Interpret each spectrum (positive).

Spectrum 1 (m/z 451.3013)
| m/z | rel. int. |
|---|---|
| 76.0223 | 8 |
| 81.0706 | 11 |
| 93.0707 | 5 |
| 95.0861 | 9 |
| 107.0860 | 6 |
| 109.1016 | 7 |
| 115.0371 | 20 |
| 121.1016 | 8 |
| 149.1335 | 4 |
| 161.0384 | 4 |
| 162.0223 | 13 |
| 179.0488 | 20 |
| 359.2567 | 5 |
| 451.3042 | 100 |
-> Low-mass fragments fit 149.1335 C11H17+, 121.1016 C9H13+, 109.1016 C8H13+, 107.0860 C8H11+, 95.0861 C7H11+, 93.0707 C7H9+, 81.0706 C6H9+. Observed at 9.2 min.

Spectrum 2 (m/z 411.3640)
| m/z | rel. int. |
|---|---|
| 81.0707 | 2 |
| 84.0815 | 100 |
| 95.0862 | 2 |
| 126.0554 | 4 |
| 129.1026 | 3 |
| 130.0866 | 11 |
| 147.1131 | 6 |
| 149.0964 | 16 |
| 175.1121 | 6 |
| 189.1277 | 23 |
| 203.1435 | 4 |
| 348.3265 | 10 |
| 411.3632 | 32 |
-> Low-mass fragments fit 149.0964 C10H13O+, 147.1131 C6H15N2O2+, 130.0866 C6H12NO2+, 84.0815 C5H10N+. Observed at 9.2 min.

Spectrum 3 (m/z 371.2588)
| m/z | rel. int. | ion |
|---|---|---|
| 81.0706 | 4 | C6H9+ |
| 97.0654 | 4 | C6H9O+ |
| 121.1016 | 5 | C9H13+ |
| 135.1171 | 5 | C10H15+ |
| 161.0963 | 7 | C11H13O+ |
| 175.1121 | 6 | C12H15O+ (C12H20O2 lost) |
| 175.1483 | 5 | C13H19+ (C11H16O3 lost) |
| 199.1484 | 4 | C15H19+ (C9H16O3 lost) |
| 217.1589 | 8 | C15H21O+ (C9H14O2 lost) |
| 235.1695 | 31 | C15H23O2+ (C9H12O lost) |
| 335.2376 | 5 | C24H31O+ (2 H2O lost) |
| 335.3140 | 11 |  |
| 353.2477 | 9 | C24H33O2+ (H2O lost) |
| 371.2586 | 100 | C24H35O3+ precursor |
-> [M+H]+ of C24H34O3, probably 3-oxochola-4,6-dien-24-oate, CC(CCC(=O)O)C1CCC2C3C=CC4=CC(=O)CCC4(C)C3CCC12C. Confidence 0.85. Observed at 9.2 min.
Chance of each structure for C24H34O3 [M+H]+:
  3-oxochola-4,6-dien-24-oate, CC(CCC(=O)O)C1CCC2C3C=CC4=CC(=O)CCC4(C)C3CCC12C, p=0.85
  C=CCC1CC2=CC(=O)CCC2(C)C2CCC3(C)C(CC(=O)O)CCC3C12, p=0.03
  something else, p=0.12

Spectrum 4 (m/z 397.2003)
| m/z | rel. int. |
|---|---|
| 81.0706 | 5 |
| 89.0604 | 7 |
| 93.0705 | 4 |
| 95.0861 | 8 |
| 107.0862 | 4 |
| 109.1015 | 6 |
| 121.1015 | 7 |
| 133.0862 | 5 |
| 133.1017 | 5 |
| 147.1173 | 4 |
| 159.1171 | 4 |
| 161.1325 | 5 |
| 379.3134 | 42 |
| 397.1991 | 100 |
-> Low-mass fragments fit 161.1325 C12H17+, 159.1171 C12H15+, 147.1173 C11H15+, 133.1017 C10H13+, 133.0862 C6H13O3+, 121.1015 C9H13+, 109.1015 C8H13+, 107.0862 C8H11+, 95.0861 C7H11+, 93.0705 C7H9+, 89.0604 C4H9O2+, 81.0706 C6H9+. Observed at 9.2 min.

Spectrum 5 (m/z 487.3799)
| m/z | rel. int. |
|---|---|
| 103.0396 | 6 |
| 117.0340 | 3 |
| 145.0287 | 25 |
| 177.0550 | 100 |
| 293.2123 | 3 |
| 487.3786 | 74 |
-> Formula candidates: C31H51O4+ (96% of fragment height). If C31H51O4+: peaks explained: 177.0550 C10H9O3+, 145.0287 C9H5O2+, 103.0396 C4H7O3+. Observed at 9.2 min.

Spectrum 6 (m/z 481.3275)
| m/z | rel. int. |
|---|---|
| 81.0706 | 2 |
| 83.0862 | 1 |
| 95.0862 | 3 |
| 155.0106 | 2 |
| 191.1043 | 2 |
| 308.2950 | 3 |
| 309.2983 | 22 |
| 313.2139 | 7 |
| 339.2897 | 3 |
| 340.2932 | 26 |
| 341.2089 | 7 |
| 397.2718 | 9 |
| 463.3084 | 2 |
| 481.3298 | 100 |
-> Low-mass fragments fit 95.0862 C7H11+, 83.0862 C6H11+, 81.0706 C6H9+. Observed at 9.3 min.

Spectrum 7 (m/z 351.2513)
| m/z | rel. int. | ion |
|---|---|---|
| 81.0706 | 3 |  |
| 95.0862 | 4 | C7H11+ |
| 109.1018 | 2 |  |
| 111.0445 | 3 |  |
| 123.0444 | 100 | C7H7O2+ |
| 137.0600 | 3 |  |
| 149.0599 | 5 |  |
| 163.0755 | 5 |  |
| 305.2478 | 4 |  |
| 333.2427 | 54 |  |
| 351.2511 | 86 | C19H36NaO4+ precursor |
-> Ion C19H36NaO4+, likely [M+Na]+ of C19H36O4; structure open. Another ion of the same compound would help confirm this. Confidence 0.85. Observed at 9.3 min.

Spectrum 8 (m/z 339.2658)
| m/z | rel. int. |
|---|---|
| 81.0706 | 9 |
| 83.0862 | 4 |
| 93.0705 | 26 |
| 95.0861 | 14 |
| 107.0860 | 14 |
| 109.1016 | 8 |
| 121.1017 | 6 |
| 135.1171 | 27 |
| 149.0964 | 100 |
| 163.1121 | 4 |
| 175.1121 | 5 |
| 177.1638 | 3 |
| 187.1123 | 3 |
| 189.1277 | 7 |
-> Low-mass fragments fit 149.0964 C10H13O+, 135.1171 C10H15+, 121.1017 C9H13+, 109.1016 C8H13+, 107.0860 C8H11+, 95.0861 C7H11+, 93.0705 C7H9+, 81.0706 C6H9+. Formula candidates: C19H35N2O3+ (90% of fragment height). Observed at 9.3 min.

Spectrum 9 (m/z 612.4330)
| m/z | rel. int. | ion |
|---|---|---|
| 75.0448 | 55 | C3H7O2+ |
| 81.0706 | 58 | C6H9+ |
| 83.0862 | 41 | C6H11+ |
| 85.0291 | 74 | C4H5O2+ |
| 91.0396 | 64 | C3H7O3+ |
| 93.0552 | 100 | C3H9O3+ |
| 95.0861 | 86 | C7H11+ |
| 97.0290 | 39 | C5H5O2+ |
| 97.1017 | 74 | C7H13+ |
| 109.1016 | 53 | C8H13+ |
| 127.0393 | 40 | C6H7O3+ |
| 145.0497 | 56 | C6H9O4+ |
| 163.0602 | 65 | C6H11O5+ |
| 249.2579 | 41 | C18H33+ |
-> Ion C30H62NO11+, likely [M+NH4]+ of C30H58O11; structure open. Confidence 0.82. Observed at 9.3 min.

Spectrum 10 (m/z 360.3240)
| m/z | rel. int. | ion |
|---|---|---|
| 81.0708 | 2 | C6H9+ |
| 86.0606 | 2 | C4H8NO+ |
| 95.0862 | 1 | C7H11+ |
| 102.0554 | 2 |  |
| 109.1019 | 1 | C8H13+ |
| 163.0755 | 2 |  |
| 264.2690 | 10 | C18H34N+ (C4H9NaO lost) |
| 265.2527 | 3 | C18H33O+ (C4H10NNa lost) |
| 282.2794 | 14 | C18H36NO+ (C4H7Na lost) |
| 300.2906 | 2 |  |
| 316.3002 | 5 |  |
| 324.2899 | 4 |  |
| 342.3011 | 14 |  |
| 360.3268 | 100 | C22H43NNaO+ precursor |
-> Ion formula probably C22H43NNaO+. Another ion of the same compound would help confirm this. Confidence 0.79. Observed at 9.3 min.

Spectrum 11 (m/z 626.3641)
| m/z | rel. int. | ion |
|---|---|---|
| 81.0706 | 13 | C6H9+ |
| 86.0607 | 14 | C4H8NO+ |
| 95.0860 | 12 | C7H11+ |
| 98.9847 | 10 | H4O4P+ |
| 109.0289 | 10 | C6H5O2+ |
| 207.0056 | 12 | C6H8O6P+ |
| 243.0267 | 9 | C6H12O8P+ |
| 268.0581 | 9 | C8H15NO7P+ |
| 286.0689 | 50 | C8H17NO8P+ |
| 292.3001 | 100 | C20H38N+ |
| 310.3106 | 28 | C20H40NO+ |
| 390.2776 | 21 | C20H41NO4P+ |
| 534.3198 | 70 | C26H49NO8P+ (C3H8O3 lost) |
| 626.3615 | 12 | C29H57NO11P+ precursor |
-> Ion formula probably C29H57NO11P+. Confidence 0.57. Observed at 9.3 min.

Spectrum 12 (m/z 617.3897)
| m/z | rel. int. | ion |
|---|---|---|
| 81.0706 | 2 | C6H9+ |
| 83.0865 | 3 | C6H11+ |
| 95.0862 | 3 | C7H11+ |
| 97.1019 | 2 | C7H13+ |
| 109.1017 | 2 | C8H13+ |
| 147.1174 | 2 | C11H15+ |
| 245.2275 | 2 | C18H29+ |
| 263.2369 | 3 | C18H31O+ |
| 277.0897 | 24 | C9H18NaO8+ |
| 281.2472 | 3 |  |
| 283.2420 | 2 | C21H31+ |
| 525.3401 | 16 | C27H50NaO8+ (C3H8O3 lost) |
| 599.3924 | 2 |  |
| 617.3886 | 100 | C30H58NaO11+ precursor |
-> Ion formula probably C30H58NaO11+. Confidence 0.74. Observed at 9.4 min.

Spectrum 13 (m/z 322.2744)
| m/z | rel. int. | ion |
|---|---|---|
| 79.0550 | 40 | C6H7+ |
| 81.0706 | 94 | C6H9+ |
| 83.0862 | 23 | C6H11+ |
| 93.0705 | 68 | C7H9+ |
| 95.0862 | 100 | C7H11+ |
| 107.0861 | 49 | C8H11+ |
| 109.1017 | 48 | C8H13+ |
| 121.1016 | 56 | C9H13+ |
| 123.1172 | 25 | C9H15+ (C11H21NO2 lost) |
| 135.1171 | 42 | C10H15+ (C10H21NO2 lost) |
| 149.1328 | 27 | C11H17+ (C9H19NO2 lost) |
| 261.2216 | 33 | C18H29O+ (C2H7NO lost) |
| 304.2641 | 33 | C20H34NO+ (H2O lost) |
| 322.2746 | 69 | C20H36NO2+ precursor |
-> A weak lead: NAE 18:3, C20H35NO2, [M+H]+. Confidence 0.58. Observed at 9.5 min.

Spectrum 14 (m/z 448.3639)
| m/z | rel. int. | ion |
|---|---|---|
| 81.0706 | 69 | C6H9+ |
| 83.0863 | 33 | C6H11+ |
| 95.0862 | 100 | C7H11+ |
| 97.1018 | 26 | C7H13+ |
| 109.1017 | 60 | C8H13+ |
| 110.0818 | 16 |  |
| 121.1016 | 54 | C9H13+ |
| 123.1173 | 24 | C9H15+ |
| 135.1171 | 60 | C10H15+ |
| 149.1328 | 24 | C11H17+ |
| 151.1484 | 22 | C11H19+ |
| 247.2424 | 69 |  |
| 339.2899 | 62 | C21H39O3+ (C3H11NO3 lost) |
| 413.3055 | 25 |  |
-> [M+NH4]+ of C24H46O6; a weak lead is [2-(2,3-dihydroxypropoxy)-3-hydroxypropyl] octadec-9-enoate, CCCCCCCCC=CCCCCCCCC(=O)OCC(CO)OCC(O)CO or something close to it. Confidence 0.52. Observed at 9.5 min.
Chance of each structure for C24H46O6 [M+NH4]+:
  Diglyceryl monooleate, CCCCCCCCC=CCCCCCCCC(=O)OCC(O)COCC(O)CO, p=0.23
  [2-(2,3-dihydroxypropoxy)-3-hydroxypropyl] octadec-9-enoate, CCCCCCCCC=CCCCCCCCC(=O)OCC(CO)OCC(O)CO, p=0.09
  CCCCCCCCC=CCCCCCCCC(=O)OC(CO)COCC(O)CO, p=0.08
  something else, p=0.60

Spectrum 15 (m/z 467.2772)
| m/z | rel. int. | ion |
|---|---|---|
| 81.0706 | 6 | C6H9+ |
| 83.0862 | 6 | C6H11+ |
| 85.1019 | 8 | C6H13+ |
| 95.0861 | 12 | C7H11+ |
| 97.1018 | 4 |  |
| 98.9847 | 12 | H4O4P+ |
| 109.1017 | 7 | C8H13+ |
| 123.1172 | 3 |  |
| 137.0000 | 4 |  |
| 155.0106 | 43 | C3H8O5P+ |
| 239.2372 | 4 | C16H31O+ |
| 313.2740 | 100 | C19H37O3+ (C3H7O5P lost) |
| 449.2666 | 12 | C22H42O7P+ (H2O lost) |
-> Ion formula probably C22H44O8P+. Confidence 0.68. Observed at 9.5 min.

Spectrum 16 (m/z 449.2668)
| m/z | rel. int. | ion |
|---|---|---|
| 81.0706 | 24 | C6H9+ |
| 83.0863 | 13 | C6H11+ |
| 85.1019 | 13 | C6H13+ |
| 95.0862 | 36 | C7H11+ |
| 97.1018 | 10 | C7H13+ |
| 98.9848 | 46 | H4O4P+ |
| 109.1017 | 22 | C8H13+ |
| 137.0001 | 82 | C3H6O4P+ |
| 137.0599 | 9 | C8H9O2+ |
| 155.0106 | 100 | C3H8O5P+ |
| 193.0266 | 15 | C6H10O5P+ |
| 211.0370 | 18 | C6H12O6P+ |
| 313.2741 | 82 | C19H37O3+ (C3H5O4P lost) |
| 449.2668 | 78 | C22H42O7P+ precursor |
-> Ion formula probably C22H42O7P+. Another ion of the same compound would help confirm this. Confidence 0.75. Observed at 9.5 min.

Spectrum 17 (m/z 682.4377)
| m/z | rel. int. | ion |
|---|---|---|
| 81.0706 | 33 | C6H9+ |
| 83.0863 | 24 | C6H11+ |
| 85.0291 | 100 | C4H5O2+ |
| 91.0396 | 57 | C3H7O3+ |
| 95.0862 | 53 | C7H11+ |
| 97.0291 | 40 | C5H5O2+ |
| 97.1018 | 43 | C7H13+ |
| 109.1018 | 37 | C8H13+ |
| 111.1173 | 21 | C8H15+ |
| 123.1173 | 20 | C9H15+ |
| 127.0393 | 43 | C6H7O3+ |
| 145.0498 | 55 | C6H9O4+ |
| 163.0603 | 28 | C6H11O5+ |
| 249.2579 | 15 | C18H33+ |
-> Ion C33H64NO13+, likely [M+NH4]+ of C33H60O13; structure open. Confidence 0.71. Observed at 9.5 min.

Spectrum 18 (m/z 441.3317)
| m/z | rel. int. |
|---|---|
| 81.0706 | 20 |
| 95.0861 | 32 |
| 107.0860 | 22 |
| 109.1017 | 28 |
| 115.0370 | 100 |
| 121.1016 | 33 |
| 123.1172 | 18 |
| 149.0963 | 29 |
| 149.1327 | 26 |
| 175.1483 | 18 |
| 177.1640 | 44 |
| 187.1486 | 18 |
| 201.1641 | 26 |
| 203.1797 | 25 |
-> Low-mass fragments fit 149.1327 C11H17+, 123.1172 C9H15+, 121.1016 C9H13+, 109.1017 C8H13+, 107.0860 C8H11+, 95.0861 C7H11+, 81.0706 C6H9+. Observed at 9.5 min.

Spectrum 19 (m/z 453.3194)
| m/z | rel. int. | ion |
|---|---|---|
| 81.0706 | 4 | C6H9+ |
| 95.0862 | 3 | C7H11+ |
| 107.0861 | 2 | C8H11+ |
| 109.1017 | 3 | C8H13+ |
| 115.0370 | 19 | C3H8NaO3+ |
| 120.0118 | 4 |  |
| 121.1017 | 2 | C9H13+ |
| 123.0443 | 2 | C7H7O2+ |
| 138.0222 | 2 |  |
| 162.0221 | 16 |  |
| 163.0258 | 4 |  |
| 180.0330 | 1 |  |
| 361.2716 | 3 | C21H38NaO3+ (C3H8O3 lost) |
| 453.3192 | 100 | C24H46NaO6+ precursor |
-> Ion formula probably C24H46NaO6+. Confidence 0.54. Observed at 9.5 min.

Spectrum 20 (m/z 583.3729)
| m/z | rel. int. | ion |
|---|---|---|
| 81.0706 | 3 |  |
| 95.0861 | 2 |  |
| 107.0860 | 2 |  |
| 119.0857 | 2 |  |
| 135.1169 | 3 |  |
| 145.1015 | 2 |  |
| 146.0602 | 65 | C9H8NO+ |
| 161.1329 | 2 |  |
| 174.0553 | 44 | C10H8NO2+ |
| 175.1482 | 2 |  |
| 179.0707 | 3 |  |
| 192.0658 | 100 | C10H10NO3+ |
| 357.2789 | 15 | C24H37O2+ |
| 515.3170 | 3 |  |
-> Ion C34H51N2O6+, likely [M+NH4]+ of C34H47NO6; structure open. Class: Steroids and steroid derivatives. Confidence 0.80. Observed at 9.6 min.
Chance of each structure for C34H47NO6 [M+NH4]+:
  CC(CCC(=O)O)C1CCC2C3C(O)CC4CC(OC(=O)CC5C(=O)Nc6ccccc65)CCC4(C)C3CCC12C (in silico), p=0.13
  CC(CCC(=O)O)C1CCC2C3CC(O)C4CC(OC(=O)CC5C(=O)Nc6ccccc65)CCC4(C)C3CCC12C (in silico), p=0.07
  something else, p=0.80

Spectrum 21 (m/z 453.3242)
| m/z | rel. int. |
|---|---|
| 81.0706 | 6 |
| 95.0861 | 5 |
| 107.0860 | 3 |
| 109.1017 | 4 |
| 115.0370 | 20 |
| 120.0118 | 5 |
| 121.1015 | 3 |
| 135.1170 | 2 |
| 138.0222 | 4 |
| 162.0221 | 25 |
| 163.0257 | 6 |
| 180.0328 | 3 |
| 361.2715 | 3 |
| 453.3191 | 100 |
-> Low-mass fragments fit 135.1170 C10H15+, 121.1015 C9H13+, 109.1017 C8H13+, 107.0860 C8H11+, 95.0861 C7H11+, 81.0706 C6H9+. Observed at 9.6 min.

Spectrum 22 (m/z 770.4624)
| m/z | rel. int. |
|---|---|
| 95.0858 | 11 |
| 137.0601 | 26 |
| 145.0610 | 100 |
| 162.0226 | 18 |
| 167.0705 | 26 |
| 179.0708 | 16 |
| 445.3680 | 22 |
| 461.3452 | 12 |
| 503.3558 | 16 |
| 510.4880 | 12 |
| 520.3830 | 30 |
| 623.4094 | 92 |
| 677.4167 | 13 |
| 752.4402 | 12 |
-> Low-mass fragments fit 145.0610 C5H9N2O3+, 95.0858 C7H11+. Observed at 9.6 min.

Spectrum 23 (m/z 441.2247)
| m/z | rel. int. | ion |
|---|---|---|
| 81.0706 | 3 | C6H9+ |
| 95.0861 | 3 | C7H11+ |
| 107.0861 | 3 | C8H11+ |
| 109.1017 | 4 | C8H13+ |
| 115.0370 | 6 | C3H8NaO3+ |
| 121.1015 | 2 | C9H13+ |
| 133.1016 | 2 | C10H13+ |
| 135.1172 | 2 | C10H15+ |
| 147.1170 | 2 | C11H15+ |
| 149.0964 | 5 | C10H13O+ |
| 165.0911 | 5 | C10H13O2+ |
| 189.1276 | 2 | C13H17O+ |
| 423.3255 | 2 |  |
| 441.2253 | 100 | C24H34NaO6+ precursor |
-> Ion formula probably C24H34NaO6+. Confidence 0.53. Observed at 9.6 min.

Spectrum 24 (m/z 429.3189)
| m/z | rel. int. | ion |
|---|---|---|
| 81.0705 | 4 |  |
| 95.0861 | 3 |  |
| 109.1016 | 2 |  |
| 115.0370 | 14 | C3H8NaO3+ |
| 149.0963 | 100 | C10H13O+ |
| 189.1276 | 3 |  |
| 388.2441 | 2 |  |
| 429.3194 | 58 | C22H46NaO6+ precursor |
-> Ion C22H46NaO6+, likely [M+Na]+ of C22H46O6; structure open. Confidence 0.73. Observed at 9.6 min.

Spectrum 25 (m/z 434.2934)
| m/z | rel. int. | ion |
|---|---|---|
| 89.0063 | 17 | C3H5OS+ |
| 107.0166 | 10 | C3H7O2S+ |
| 120.0118 | 41 | C3H6NO2S+ |
| 122.0274 | 39 | C3H8NO2S+ |
| 132.0481 | 12 | C5H10NOS+ |
| 133.0321 | 10 | C5H9O2S+ |
| 160.0430 | 21 | C6H10NO2S+ |
| 178.0536 | 15 | C6H12NO3S+ |
| 179.0375 | 100 | C6H11O4S+ |
| 196.0641 | 72 | C6H14NO4S+ |
| 256.2637 | 12 | C16H34NO+ (C6H10O4S lost) |
| 313.2738 | 14 | C19H37O3+ (C3H7NO2S lost) |
| 326.2693 | 35 | C19H36NO3+ (C3H8O2S lost) |
| 358.2415 | 60 | C19H36NO3S+ (C3H8O2 lost) |
-> [M+H]+ of C22H43NO5S; a weak lead is CCCCCCCCCCCCCCCC(=O)NC(CSCC(O)CO)C(=O)O or something close to it. Confidence 0.50. Observed at 9.6 min.
Chance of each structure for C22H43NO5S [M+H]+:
  CCCCCCCCCCCCCCCC(=O)NC(CSCC(O)CO)C(=O)O, p=0.50
  CCCCCCCCCCCCCCCC(=O)NC(CSC(CO)CO)C(=O)O, p=0.09
  something else, p=0.41

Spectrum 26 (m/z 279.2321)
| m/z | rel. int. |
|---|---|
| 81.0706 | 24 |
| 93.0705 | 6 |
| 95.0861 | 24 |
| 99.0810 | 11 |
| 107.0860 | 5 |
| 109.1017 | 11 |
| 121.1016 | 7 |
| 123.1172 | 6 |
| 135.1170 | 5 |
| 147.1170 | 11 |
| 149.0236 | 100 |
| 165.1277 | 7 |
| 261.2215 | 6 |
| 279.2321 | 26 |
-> Composition C18H31O2+; not identified further. Observed at 9.6 min.

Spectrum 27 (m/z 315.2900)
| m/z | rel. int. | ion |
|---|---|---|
| 75.0448 | 100 | C3H7O2+ |
| 81.0707 | 9 | C6H9+ |
| 83.0863 | 25 | C6H11+ |
| 85.1019 | 7 | C6H13+ |
| 95.0861 | 11 | C7H11+ |
| 97.1019 | 30 | C7H13+ |
| 109.1015 | 6 | C8H13+ |
| 111.1174 | 13 | C8H15+ |
| 113.0602 | 66 | C6H9O2+ |
| 187.1122 | 42 |  |
| 203.1439 | 5 |  |
| 269.1899 | 10 |  |
| 279.2326 | 5 |  |
| 280.2359 | 7 |  |
-> A weak lead: MG O-16:1, C19H38O3, [M+H]+. Confidence 0.51. Observed at 9.7 min.

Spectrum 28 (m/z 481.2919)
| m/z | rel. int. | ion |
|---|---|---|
| 81.0706 | 10 | C6H9+ |
| 83.0862 | 9 | C6H11+ |
| 85.1019 | 6 | C6H13+ |
| 95.0861 | 15 | C7H11+ |
| 97.1018 | 9 | C7H13+ |
| 98.9847 | 13 | H4O4P+ |
| 109.1017 | 10 | C8H13+ |
| 111.1173 | 3 |  |
| 123.1171 | 5 | C9H15+ |
| 137.0000 | 4 | C3H6O4P+ |
| 137.1326 | 2 |  |
| 155.0106 | 44 | C3H8O5P+ |
| 327.2896 | 100 | C20H39O3+ (C3H7O5P lost) |
| 463.2820 | 13 | C23H44O7P+ (H2O lost) |
-> Ion formula probably C23H46O8P+. Class: Glycerophospholipids. Confidence 0.79. Observed at 9.7 min.

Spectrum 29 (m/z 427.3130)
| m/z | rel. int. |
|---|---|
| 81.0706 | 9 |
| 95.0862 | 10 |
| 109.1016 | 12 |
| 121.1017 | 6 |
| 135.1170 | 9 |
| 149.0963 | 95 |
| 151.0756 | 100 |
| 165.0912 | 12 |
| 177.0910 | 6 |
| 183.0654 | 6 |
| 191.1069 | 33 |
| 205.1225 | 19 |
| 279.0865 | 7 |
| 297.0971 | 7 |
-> Low-mass fragments fit 135.1170 C10H15+, 121.1017 C9H13+, 109.1016 C8H13+, 95.0862 C7H11+, 81.0706 C6H9+. Observed at 9.8 min.

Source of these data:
Organism or sample type: Mus musculus
Acquired on: Q Exactive
Study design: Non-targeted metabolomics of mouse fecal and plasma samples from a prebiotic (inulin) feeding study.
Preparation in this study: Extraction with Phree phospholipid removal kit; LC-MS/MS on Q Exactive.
Extract: Phree phospholipid removal kit
Material: feces
Treatment: inulin prebiotic
Data set: Plasma and Fecal Samples
Repository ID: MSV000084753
